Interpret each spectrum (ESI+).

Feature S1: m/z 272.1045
- 58.066/42 = C3H8N+
- 90.977/109
- 139.031/67 = C8H8Cl+
- 153.029/62
- 166.042/53 = C9H9ClN+
- 182.037/87 = C9H9ClNO+ loss of C4H10O2
- 200.047/51 = C9H11ClNO2+ loss of C4H8O
- 232.985/240
- 254.094/1000 = C13H17ClNO2+ loss of H2O
- 255.097/153
- 256.091/229
- 272.104/42 = C13H19ClNO3+ (precursor)
Assignment: C13H19ClNO3+; most likely C13H18ClNO3 as [M+H]+. No structure assigned. A better scan would help confirm this. Eluted at 2.3 min.
Structure candidates for C13H18ClNO3 [M+H]+, most likely first: CC(NC(C)(CO)CO)C(=O)c1cccc(Cl)c1 (in silico) 9%; CC1NC(C)(CO)COC1(O)c1cccc(Cl)c1 (in silico) 3%; 2-(3-chlorophenyl)-4-hydroxy-3,5,5-trimethylmorpholin-2-ol, CC1N(O)C(C)(C)COC1(O)c1cccc(Cl)c1 3%; something else 85%

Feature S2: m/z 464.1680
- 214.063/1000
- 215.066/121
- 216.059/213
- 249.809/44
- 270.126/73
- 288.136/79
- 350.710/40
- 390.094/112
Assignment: Ranked ion formulas (unconfirmed): C24H25F3NO5+ (score 0.24, explains 69%). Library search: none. Eluted at 2.6 min.

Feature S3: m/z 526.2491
- 60.059/50
- 80.949/47
- 85.029/238 = C4H5O2+
- 115.147/47 = C8H19+
- 119.056/44
- 131.035/51 = C5H7O4+
- 141.018/1000 = C6H5O4+
- 159.029/342 = C6H7O5+
- 193.870/53
- 273.880/50
- 406.029/48
- 500.215/55
Assignment: C22H40NO13+; most likely C22H36O13 as [M+NH4]+. No structure assigned. Eluted at 3.3 min.

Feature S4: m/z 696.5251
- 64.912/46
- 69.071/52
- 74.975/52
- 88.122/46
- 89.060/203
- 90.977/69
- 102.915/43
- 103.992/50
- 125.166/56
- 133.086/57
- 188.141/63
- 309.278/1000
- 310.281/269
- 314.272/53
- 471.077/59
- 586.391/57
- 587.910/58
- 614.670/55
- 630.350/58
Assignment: Low-mass fragments fit 133.086 C6H13O3+, 89.060 C4H9O2+. Possible markers: 89.060 (polyethylene glycol unit). No formula scored well. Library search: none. Eluted at 6.9 min.

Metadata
Species: Homo sapiens
Acquired on: Q Exactive
Material: blood plasma
Project: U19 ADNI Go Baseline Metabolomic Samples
